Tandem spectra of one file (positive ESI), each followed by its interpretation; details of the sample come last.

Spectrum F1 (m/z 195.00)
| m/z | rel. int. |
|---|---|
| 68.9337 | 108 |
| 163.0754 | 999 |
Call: Reads as inorganic or metal-containing ion. This scan alone may not settle the call. tR 0.9 min.

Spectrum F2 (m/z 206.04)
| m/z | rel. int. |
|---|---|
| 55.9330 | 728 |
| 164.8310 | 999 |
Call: Reads as inorganic or metal-containing ion. This scan alone may not settle the call. tR 0.9 min.

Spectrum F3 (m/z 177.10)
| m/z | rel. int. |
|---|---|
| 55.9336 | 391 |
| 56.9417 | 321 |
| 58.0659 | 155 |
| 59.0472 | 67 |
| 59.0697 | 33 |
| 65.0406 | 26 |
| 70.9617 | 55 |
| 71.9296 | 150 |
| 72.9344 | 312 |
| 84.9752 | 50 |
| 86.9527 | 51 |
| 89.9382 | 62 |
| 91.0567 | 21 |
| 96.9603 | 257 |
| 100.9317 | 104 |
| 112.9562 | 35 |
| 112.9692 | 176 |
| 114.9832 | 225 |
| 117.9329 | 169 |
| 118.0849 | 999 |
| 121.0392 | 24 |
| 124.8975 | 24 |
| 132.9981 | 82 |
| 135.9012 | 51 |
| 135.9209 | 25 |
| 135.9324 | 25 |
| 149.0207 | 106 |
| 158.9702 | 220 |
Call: Reads as inorganic or metal-containing ion. This scan alone may not settle the call. tR 1.0 min.

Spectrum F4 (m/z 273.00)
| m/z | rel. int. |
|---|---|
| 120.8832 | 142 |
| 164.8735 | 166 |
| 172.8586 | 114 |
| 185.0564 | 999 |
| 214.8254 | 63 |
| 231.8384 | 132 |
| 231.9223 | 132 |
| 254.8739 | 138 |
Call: Reads as inorganic or metal-containing ion. This scan alone may not settle the call. tR 1.0 min.

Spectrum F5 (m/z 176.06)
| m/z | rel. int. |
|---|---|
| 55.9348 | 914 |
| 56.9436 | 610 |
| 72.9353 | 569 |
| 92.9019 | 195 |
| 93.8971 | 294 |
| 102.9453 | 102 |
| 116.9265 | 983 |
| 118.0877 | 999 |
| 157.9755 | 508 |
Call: Reads as inorganic or metal-containing ion. This scan alone may not settle the call. tR 1.0 min.

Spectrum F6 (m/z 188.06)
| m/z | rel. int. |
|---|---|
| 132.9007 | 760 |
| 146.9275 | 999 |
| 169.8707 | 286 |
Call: Reads as inorganic or metal-containing ion. This scan alone may not settle the call. tR 1.0 min.

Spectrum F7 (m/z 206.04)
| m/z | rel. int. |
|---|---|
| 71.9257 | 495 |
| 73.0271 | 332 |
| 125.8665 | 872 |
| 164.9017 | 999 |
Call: Reads as inorganic or metal-containing ion. This scan alone may not settle the call. tR 1.0 min.

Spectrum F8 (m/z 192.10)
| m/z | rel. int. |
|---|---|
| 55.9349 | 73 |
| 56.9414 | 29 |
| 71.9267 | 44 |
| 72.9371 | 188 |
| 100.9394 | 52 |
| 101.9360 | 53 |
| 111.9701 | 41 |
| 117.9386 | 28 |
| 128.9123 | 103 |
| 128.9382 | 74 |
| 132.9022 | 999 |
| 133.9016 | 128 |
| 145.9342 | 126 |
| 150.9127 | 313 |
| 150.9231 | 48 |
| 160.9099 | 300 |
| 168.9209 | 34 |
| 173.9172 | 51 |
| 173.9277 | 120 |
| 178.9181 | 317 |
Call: Reads as inorganic or metal-containing ion. tR 1.0 min.

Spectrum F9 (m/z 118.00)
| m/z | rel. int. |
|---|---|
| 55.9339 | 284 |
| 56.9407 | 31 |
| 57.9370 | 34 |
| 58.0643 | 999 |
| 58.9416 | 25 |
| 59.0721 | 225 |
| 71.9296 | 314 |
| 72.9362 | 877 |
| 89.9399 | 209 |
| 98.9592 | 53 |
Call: Reads as inorganic or metal-containing ion. tR 1.0 min.

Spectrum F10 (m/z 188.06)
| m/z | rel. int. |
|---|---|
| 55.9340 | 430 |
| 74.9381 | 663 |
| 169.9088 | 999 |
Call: Reads as inorganic or metal-containing ion. This scan alone may not settle the call. tR 1.0 min.

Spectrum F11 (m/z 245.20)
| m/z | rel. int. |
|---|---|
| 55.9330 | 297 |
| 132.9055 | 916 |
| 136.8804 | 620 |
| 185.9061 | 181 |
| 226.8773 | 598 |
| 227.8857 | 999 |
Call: Reads as inorganic or metal-containing ion. This scan alone may not settle the call. tR 1.1 min.

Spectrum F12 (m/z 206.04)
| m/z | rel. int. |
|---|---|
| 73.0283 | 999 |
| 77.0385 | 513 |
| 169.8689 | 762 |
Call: Reads as inorganic or metal-containing ion. This scan alone may not settle the call. tR 1.1 min.

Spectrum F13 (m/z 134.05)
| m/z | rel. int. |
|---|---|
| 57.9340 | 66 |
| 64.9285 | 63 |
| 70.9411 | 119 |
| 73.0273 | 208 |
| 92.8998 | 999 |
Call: Reads as inorganic or metal-containing ion. This scan alone may not settle the call. tR 1.1 min.

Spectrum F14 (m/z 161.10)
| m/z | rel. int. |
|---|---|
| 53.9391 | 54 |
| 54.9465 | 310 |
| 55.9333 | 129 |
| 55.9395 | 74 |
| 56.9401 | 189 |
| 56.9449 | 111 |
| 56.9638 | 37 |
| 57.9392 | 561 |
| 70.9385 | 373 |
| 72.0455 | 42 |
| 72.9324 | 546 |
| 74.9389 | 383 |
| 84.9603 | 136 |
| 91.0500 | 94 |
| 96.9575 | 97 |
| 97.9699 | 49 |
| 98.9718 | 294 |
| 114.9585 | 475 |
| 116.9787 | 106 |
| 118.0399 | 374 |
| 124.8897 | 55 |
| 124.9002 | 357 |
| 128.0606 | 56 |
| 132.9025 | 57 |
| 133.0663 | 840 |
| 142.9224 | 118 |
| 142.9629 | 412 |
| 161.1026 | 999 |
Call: Reads as inorganic or metal-containing ion. This scan alone may not settle the call. tR 1.2 min.

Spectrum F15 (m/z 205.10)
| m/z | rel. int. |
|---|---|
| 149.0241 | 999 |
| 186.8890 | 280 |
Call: Reads as inorganic or metal-containing ion. This scan alone may not settle the call. tR 1.2 min.

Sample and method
Mass spectrometer: ABI Sciex 5600 TripleTOF
This injection: run type: standard; material: Blood (serum); chromatography: Reversed phase; ACQUITY UPLC BEH C18 (100 x 2.1mm,1.7um)
Data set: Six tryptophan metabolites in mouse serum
